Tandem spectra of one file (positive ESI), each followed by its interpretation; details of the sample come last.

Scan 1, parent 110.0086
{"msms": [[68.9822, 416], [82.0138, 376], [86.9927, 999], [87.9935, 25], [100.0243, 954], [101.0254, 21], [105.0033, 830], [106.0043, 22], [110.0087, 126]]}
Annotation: Probably not a sample metabolite as such: magnesium adduct ion, MgC3H4NO2+. Confidence 0.97.

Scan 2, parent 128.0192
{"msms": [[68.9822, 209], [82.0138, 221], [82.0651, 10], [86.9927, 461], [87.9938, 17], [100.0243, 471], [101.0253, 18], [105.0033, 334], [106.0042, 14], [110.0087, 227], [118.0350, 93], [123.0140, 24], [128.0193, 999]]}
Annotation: Probably not a sample metabolite as such: magnesium adduct ion, MgC3H6NO3+. Confidence 0.73.

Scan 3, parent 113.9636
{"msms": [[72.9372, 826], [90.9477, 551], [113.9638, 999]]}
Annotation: Probably not a sample metabolite as such: iron adduct ion, FeC2H4NO+. Confidence 0.97.

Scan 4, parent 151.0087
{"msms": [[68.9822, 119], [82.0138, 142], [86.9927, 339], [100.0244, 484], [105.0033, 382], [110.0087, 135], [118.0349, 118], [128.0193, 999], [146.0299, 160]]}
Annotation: Probably not a sample metabolite as such: magnesium adduct ion, MgC3H6NO3Na+. Confidence 0.81.

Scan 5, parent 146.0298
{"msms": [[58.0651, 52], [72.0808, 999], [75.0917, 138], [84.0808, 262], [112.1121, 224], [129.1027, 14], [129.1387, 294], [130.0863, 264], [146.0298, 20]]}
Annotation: No annotation.

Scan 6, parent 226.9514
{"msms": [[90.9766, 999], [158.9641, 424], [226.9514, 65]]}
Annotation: Probably not a sample metabolite as such: salt cluster ion, C3HO4F3Na3+. Confidence 0.97.

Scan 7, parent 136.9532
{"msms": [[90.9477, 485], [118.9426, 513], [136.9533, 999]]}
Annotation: Probably not a sample metabolite as such: iron adduct ion, FeCH5O4+. A better scan would help confirm this. Confidence 0.93.

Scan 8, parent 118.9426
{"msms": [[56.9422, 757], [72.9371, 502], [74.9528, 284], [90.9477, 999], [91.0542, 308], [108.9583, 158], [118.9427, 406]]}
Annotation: Likely inorganic or metal-containing ion. Confidence 0.80.

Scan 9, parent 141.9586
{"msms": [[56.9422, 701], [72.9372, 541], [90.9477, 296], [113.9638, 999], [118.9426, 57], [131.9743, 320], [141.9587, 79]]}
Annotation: Likely inorganic or metal-containing ion. Confidence 0.80.

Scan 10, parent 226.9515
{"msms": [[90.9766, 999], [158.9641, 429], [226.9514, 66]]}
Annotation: Probably not a sample metabolite as such: salt cluster ion, C3HO4F3Na3+. Confidence 0.97.

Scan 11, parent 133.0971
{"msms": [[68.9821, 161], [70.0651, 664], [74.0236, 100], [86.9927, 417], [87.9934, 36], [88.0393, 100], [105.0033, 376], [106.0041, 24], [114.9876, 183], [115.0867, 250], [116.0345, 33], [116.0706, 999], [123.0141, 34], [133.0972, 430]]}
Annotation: Main product ions: 116.0706 C5H10NO2+, 115.0867 C5H11N2O+, 88.0393 C3H6NO2+, 70.0651 C4H8N+. Likely Ornithine, NCCCC(N)C(=O)O (C5H12N2O2, [M+H]+). Confidence 0.82.
Chance of each structure for C5H12N2O2 [M+H]+: Ornithine, NCCCC(N)C(=O)O (0.82) | none of these (0.18)

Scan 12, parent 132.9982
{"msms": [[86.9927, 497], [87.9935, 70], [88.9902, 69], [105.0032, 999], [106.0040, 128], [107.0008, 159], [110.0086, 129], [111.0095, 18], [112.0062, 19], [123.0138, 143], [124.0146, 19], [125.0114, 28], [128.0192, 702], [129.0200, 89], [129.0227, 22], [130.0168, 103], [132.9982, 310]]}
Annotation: Probably not a sample metabolite as such: magnesium adduct ion, MgC3H4NO2Na+. Confidence 0.61.

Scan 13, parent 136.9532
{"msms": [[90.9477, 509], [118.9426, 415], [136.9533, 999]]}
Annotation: Probably not a sample metabolite as such: iron adduct ion, FeCH5O4+. A better scan would help confirm this. Confidence 0.93.

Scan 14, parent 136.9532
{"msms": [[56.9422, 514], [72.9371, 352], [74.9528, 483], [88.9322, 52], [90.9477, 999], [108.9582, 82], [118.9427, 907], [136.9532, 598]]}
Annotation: Likely inorganic or metal-containing ion. Confidence 0.80.

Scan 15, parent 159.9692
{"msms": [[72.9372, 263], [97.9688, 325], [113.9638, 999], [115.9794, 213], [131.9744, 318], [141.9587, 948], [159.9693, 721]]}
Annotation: Likely inorganic or metal-containing ion. Confidence 0.80.

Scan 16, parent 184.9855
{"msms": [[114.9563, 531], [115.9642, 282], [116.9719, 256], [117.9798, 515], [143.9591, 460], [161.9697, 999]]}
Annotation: Likely inorganic or metal-containing ion. Confidence 0.80.

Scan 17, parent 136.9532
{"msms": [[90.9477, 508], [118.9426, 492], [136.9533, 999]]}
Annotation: Probably not a sample metabolite as such: iron adduct ion, FeCH5O4+. A better scan would help confirm this. Confidence 0.93.

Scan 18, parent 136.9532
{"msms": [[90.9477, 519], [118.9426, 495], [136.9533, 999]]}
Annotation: Probably not a sample metabolite as such: iron adduct ion, FeCH5O4+. A better scan would help confirm this. Confidence 0.93.

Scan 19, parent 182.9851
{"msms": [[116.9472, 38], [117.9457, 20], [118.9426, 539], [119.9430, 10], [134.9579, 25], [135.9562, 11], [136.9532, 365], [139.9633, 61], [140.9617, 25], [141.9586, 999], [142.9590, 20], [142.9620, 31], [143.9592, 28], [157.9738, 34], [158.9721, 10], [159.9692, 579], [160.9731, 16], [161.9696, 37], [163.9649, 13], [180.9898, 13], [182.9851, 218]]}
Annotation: Likely inorganic or metal-containing ion. Confidence 0.65.
